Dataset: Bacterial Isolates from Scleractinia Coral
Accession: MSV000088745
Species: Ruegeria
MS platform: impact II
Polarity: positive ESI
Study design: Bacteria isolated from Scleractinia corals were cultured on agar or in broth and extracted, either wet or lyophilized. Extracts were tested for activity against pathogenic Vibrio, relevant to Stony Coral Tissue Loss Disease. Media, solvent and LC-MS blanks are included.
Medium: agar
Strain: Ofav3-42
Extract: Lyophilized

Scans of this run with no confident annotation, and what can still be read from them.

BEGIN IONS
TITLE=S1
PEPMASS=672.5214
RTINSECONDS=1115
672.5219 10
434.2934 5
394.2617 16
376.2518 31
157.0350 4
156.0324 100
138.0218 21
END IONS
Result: Formula candidates: C38H74NO6S+ (93% of fragment height). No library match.

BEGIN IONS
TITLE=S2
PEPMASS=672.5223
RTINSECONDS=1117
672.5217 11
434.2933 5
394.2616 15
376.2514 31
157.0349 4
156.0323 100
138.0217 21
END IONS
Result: Formula candidates: C38H74NO6S+ (93% of fragment height). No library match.

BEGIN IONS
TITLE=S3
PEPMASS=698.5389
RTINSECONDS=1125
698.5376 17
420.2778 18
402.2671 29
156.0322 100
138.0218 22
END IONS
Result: Formula candidates: C40H76NO6S+ (100% of fragment height). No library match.

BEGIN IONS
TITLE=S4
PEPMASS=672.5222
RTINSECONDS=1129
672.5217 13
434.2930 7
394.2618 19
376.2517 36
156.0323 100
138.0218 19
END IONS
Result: Formula candidates: C38H74NO6S+ (100% of fragment height). If C38H74NO6S+: assigned ions: 434.2930 C22H44NO5S+, 394.2618 C19H40NO5S+, 376.2517 C19H38NO4S+, 156.0323 C3H10NO4S+. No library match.

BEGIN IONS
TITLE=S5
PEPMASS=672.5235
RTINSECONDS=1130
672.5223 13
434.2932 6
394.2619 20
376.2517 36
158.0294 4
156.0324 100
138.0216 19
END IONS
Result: Formula candidates: C38H74NO6S+ (93% of fragment height). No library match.

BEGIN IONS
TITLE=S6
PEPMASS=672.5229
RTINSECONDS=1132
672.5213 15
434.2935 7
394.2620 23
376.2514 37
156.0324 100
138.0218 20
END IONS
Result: Formula candidates: C38H74NO6S+ (100% of fragment height). If C38H74NO6S+: peaks explained: 434.2935 C22H44NO5S+, 394.2620 C19H40NO5S+, 376.2514 C19H38NO4S+, 156.0324 C3H10NO4S+. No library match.

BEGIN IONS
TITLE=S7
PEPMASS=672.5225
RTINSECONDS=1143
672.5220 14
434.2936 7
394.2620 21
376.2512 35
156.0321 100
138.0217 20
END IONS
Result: Formula candidates: C38H74NO6S+ (100% of fragment height). If C38H74NO6S+: fragments: 434.2936 C22H44NO5S+, 394.2620 C19H40NO5S+, 376.2512 C19H38NO4S+, 156.0321 C3H10NO4S+. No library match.

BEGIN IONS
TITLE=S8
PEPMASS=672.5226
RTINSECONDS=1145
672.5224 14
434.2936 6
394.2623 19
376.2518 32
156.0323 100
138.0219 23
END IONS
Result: Formula candidates: C38H74NO6S+ (100% of fragment height). If C38H74NO6S+: assigned ions: 434.2936 C22H44NO5S+, 394.2623 C19H40NO5S+, 376.2518 C19H38NO4S+, 156.0323 C3H10NO4S+, 138.0219 C3H8NO3S+. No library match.

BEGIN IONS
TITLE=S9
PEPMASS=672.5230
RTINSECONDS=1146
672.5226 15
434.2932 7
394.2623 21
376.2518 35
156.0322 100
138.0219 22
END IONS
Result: Formula candidates: C38H74NO6S+ (100% of fragment height). If C38H74NO6S+: fragments: 434.2932 C22H44NO5S+, 394.2623 C19H40NO5S+, 376.2518 C19H38NO4S+, 156.0322 C3H10NO4S+. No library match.

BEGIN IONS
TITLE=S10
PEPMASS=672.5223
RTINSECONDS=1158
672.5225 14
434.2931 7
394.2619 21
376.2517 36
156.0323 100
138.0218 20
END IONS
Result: Formula candidates: C38H74NO6S+ (100% of fragment height). If C38H74NO6S+: fragment formulas: 434.2931 C22H44NO5S+, 394.2619 C19H40NO5S+, 376.2517 C19H38NO4S+, 156.0323 C3H10NO4S+. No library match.

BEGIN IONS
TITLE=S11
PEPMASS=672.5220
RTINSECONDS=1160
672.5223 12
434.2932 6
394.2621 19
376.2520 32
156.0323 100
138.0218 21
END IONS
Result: Formula candidates: C38H74NO6S+ (100% of fragment height). If C38H74NO6S+: peaks explained: 434.2932 C22H44NO5S+, 394.2621 C19H40NO5S+, 376.2520 C19H38NO4S+, 156.0323 C3H10NO4S+. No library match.

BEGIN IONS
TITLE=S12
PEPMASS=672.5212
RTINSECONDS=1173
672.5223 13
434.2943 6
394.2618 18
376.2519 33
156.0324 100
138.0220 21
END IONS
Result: Formula candidates: C38H74NO6S+ (100% of fragment height). If C38H74NO6S+: fragment formulas: 434.2943 C22H44NO5S+, 394.2618 C19H40NO5S+, 376.2519 C19H38NO4S+, 156.0324 C3H10NO4S+. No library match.

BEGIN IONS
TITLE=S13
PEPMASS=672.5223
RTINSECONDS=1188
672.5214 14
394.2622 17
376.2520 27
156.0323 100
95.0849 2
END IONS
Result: Formula candidates: C38H74NO6S+ (100% of fragment height). If C38H74NO6S+: fragments: 394.2622 C19H40NO5S+, 376.2520 C19H38NO4S+, 156.0323 C3H10NO4S+. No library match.

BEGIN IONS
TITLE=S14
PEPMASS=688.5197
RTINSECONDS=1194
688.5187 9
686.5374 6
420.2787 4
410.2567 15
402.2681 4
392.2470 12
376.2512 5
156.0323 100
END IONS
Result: Formula candidates: C38H76NO5P2+ (91% of fragment height). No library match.

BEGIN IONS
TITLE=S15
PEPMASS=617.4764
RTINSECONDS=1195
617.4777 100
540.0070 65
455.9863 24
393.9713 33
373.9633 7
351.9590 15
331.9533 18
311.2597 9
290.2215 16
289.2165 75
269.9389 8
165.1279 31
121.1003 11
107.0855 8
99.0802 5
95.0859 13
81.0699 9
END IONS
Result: Low-mass fragments fit 165.1279 C11H17O+, 121.1003 C9H13+, 107.0855 C8H11+, 95.0859 C7H11+, 81.0699 C6H9+. Formula: undetermined. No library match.
